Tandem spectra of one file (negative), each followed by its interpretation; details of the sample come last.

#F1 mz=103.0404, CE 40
{103.0404, 100} C4H7O3- (precursor)
{57.0342, 55} C3H5O-
{73.0294, 42} C3H5O2-
{59.0135, 27} C2H3O2-
{87.9255, 23}
{61.9882, 14}
{100.9047, 9}
{74.9619, 5}
{74.0329, 4}
{55.0187, 3} C3H3O-
{81.0611, 3}
{100.0632, 3}
{100.9805, 3}
{95.9460, 2}
-> Best ion formula, uncertain: C4H7O3-. The spectrum may be mixed. Retention time: 212 s.

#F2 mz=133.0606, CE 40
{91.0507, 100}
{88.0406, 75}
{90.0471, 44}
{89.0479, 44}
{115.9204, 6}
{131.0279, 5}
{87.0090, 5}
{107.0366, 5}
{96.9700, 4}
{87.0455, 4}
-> Mass differences fit C2H2O to 91.0507, CH3NO to 88.0406. No confident formula. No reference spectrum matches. The spectrum may be mixed. Retention time: 198 s.

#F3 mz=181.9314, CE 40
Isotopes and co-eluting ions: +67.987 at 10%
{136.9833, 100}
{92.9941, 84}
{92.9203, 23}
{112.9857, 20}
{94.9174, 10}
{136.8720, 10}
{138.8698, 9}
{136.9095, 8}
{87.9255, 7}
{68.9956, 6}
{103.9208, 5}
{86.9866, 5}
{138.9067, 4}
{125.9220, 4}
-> Reads as inorganic or metal-containing ion. Retention time: 207 s.

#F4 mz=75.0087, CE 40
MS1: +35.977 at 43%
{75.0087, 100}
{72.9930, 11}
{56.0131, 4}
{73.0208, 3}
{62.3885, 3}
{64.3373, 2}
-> Best ion formula, uncertain: C2H3O3-. A better scan would help confirm this. Retention time: 206 s.

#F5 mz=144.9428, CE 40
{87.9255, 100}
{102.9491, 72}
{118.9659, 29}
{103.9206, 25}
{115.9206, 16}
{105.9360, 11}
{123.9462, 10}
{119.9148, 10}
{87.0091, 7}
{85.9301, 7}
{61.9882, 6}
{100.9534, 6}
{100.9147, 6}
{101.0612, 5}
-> Reads as inorganic or metal-containing ion. The spectrum may be mixed. Retention time: 203 s.

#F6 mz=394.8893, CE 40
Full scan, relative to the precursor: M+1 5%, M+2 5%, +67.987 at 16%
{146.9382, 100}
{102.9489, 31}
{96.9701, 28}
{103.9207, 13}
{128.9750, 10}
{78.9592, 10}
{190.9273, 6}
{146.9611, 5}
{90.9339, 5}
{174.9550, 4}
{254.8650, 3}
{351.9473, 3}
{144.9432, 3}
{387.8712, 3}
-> Reads as inorganic or metal-containing ion. Retention time: 204 s.

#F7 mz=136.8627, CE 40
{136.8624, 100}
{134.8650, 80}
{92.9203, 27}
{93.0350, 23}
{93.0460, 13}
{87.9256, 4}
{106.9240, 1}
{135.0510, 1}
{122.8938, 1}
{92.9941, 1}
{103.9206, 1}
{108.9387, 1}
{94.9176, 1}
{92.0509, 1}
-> Reads as inorganic or metal-containing ion. The spectrum may be mixed. Retention time: 202 s.

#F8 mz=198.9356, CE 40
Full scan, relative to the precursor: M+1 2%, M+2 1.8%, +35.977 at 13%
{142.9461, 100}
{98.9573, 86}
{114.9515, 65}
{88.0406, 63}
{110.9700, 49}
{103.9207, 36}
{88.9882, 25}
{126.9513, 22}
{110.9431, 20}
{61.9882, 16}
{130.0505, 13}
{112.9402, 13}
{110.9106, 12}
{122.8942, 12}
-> Reads as inorganic or metal-containing ion. Retention time: 199 s.

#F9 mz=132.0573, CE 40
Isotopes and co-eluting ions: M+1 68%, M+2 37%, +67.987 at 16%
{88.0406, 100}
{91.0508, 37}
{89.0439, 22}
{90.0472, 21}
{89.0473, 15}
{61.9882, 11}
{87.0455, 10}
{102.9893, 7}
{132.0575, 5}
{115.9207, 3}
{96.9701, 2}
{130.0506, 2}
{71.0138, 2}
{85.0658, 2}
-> Best ion formula, uncertain: C5H8NO3-. The selected precursor is its M+2 isotope peak. Retention time: 198 s.

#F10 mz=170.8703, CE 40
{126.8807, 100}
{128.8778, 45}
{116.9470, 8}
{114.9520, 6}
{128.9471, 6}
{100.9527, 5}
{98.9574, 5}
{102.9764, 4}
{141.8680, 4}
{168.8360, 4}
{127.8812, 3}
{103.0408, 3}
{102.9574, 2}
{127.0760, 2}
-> Reads as inorganic or metal-containing ion. Retention time: 204 s.

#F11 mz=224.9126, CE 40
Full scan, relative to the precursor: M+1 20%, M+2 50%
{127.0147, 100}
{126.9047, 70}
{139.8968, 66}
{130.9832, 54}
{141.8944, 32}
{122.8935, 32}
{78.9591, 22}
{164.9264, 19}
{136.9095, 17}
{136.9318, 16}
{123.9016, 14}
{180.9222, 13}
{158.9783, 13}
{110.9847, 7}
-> Reads as inorganic or metal-containing ion. Retention time: 199 s.

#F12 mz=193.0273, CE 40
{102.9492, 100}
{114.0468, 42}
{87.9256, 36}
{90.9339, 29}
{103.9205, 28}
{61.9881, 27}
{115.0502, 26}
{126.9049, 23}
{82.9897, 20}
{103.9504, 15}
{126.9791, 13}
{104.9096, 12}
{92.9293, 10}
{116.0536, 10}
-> Reads as inorganic or metal-containing ion. The spectrum may be mixed. Retention time: 208 s.

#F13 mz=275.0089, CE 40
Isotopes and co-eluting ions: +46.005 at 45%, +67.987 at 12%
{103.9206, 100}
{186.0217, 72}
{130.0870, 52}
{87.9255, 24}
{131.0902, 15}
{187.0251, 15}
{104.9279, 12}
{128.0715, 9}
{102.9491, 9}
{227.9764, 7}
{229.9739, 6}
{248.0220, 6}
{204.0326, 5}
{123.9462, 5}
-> No confident formula. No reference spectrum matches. Retention time: 208 s.

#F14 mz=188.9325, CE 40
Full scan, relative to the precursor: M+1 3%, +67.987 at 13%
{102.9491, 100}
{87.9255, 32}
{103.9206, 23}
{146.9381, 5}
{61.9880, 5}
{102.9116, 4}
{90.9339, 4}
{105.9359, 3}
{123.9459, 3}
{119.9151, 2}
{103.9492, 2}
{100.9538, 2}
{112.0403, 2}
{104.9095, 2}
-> Reads as inorganic or metal-containing ion. Retention time: 210 s.

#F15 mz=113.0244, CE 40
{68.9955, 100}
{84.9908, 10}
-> Best ion formula, uncertain: C5H5O3-. Much of the strong signal is not assigned to this ion. The spectrum may be mixed. Retention time: 209 s.

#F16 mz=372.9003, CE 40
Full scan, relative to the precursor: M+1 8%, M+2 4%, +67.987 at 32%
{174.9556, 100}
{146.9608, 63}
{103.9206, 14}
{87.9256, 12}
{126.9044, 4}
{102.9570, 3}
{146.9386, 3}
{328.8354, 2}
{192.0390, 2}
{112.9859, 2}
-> Reads as inorganic or metal-containing ion. Retention time: 207 s.

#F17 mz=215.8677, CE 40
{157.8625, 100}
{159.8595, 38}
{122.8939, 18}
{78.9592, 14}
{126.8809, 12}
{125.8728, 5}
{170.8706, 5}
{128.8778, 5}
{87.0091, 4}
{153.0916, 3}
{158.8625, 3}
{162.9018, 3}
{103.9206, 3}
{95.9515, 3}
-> Reads as inorganic or metal-containing ion. Retention time: 203 s.

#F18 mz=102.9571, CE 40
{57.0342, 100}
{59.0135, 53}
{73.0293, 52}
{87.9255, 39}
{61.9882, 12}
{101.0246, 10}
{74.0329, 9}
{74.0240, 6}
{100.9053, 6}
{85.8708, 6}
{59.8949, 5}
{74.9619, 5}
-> No confident formula. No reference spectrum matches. The spectrum may be mixed. Retention time: 211 s.

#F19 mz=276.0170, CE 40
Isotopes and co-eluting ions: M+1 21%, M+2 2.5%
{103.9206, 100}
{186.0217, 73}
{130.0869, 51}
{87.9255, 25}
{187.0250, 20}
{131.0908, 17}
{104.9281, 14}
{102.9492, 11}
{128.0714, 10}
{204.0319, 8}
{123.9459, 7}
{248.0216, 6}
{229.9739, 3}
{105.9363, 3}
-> No confident formula. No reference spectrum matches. Retention time: 207 s.

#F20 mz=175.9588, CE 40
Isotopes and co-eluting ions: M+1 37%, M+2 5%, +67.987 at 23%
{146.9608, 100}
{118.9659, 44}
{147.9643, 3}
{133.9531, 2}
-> Reads as inorganic or metal-containing ion. Retention time: 210 s.

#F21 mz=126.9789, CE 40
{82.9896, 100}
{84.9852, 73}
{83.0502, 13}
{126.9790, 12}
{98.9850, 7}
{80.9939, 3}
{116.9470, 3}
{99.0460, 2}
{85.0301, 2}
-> Mass differences fit CO2 to 82.9896. No confident formula. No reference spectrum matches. The spectrum may be mixed. Retention time: 198 s.

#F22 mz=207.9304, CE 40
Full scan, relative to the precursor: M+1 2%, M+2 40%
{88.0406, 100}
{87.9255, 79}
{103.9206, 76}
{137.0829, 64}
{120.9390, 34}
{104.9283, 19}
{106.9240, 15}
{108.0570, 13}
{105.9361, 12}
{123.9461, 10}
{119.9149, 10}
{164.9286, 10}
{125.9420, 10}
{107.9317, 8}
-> Reads as inorganic or metal-containing ion. Retention time: 200 s.

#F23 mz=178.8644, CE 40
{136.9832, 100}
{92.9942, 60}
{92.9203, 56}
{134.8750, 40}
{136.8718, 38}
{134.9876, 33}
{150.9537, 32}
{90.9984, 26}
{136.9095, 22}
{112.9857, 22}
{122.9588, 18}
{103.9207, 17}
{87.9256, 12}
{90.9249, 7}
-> Reads as inorganic or metal-containing ion. The spectrum may be mixed. Retention time: 206 s.

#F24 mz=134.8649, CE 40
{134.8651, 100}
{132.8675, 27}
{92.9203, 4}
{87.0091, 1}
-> Reads as inorganic or metal-containing ion. Retention time: 204 s.

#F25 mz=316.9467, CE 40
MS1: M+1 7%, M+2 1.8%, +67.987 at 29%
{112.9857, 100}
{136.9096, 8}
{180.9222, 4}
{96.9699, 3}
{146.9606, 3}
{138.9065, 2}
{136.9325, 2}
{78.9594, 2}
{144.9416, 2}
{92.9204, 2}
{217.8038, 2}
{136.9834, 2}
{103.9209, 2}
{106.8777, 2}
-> Reads as inorganic or metal-containing ion. Retention time: 206 s.

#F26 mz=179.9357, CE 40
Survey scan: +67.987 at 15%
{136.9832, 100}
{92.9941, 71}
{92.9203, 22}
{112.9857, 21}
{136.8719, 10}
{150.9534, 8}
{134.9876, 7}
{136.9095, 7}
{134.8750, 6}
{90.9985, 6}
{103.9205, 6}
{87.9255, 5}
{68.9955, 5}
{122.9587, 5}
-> Reads as inorganic or metal-containing ion. Retention time: 207 s.

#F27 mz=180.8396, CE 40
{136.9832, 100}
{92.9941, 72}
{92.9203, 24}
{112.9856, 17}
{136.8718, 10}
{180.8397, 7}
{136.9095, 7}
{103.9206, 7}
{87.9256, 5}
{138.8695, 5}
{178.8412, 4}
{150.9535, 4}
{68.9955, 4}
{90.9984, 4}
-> Reads as inorganic or metal-containing ion. The spectrum may be mixed. Retention time: 210 s.

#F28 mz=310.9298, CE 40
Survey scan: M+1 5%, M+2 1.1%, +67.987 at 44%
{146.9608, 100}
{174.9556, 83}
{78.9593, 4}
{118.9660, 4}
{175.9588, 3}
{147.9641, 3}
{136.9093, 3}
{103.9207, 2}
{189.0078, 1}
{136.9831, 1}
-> Reads as inorganic or metal-containing ion. Retention time: 203 s.

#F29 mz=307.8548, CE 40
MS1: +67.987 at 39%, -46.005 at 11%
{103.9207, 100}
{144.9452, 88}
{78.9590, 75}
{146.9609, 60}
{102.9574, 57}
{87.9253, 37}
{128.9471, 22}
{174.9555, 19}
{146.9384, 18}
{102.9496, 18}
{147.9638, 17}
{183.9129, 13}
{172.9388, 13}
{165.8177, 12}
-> Reads as inorganic or metal-containing ion. Retention time: 205 s.

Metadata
Organism or sample type: Caenorhabditis elegans
Sample metadata: fraction: 4-4.5 min; method: negative mode; treatment: heat shock; fractionation: fraction 4-4.5 min
Dataset: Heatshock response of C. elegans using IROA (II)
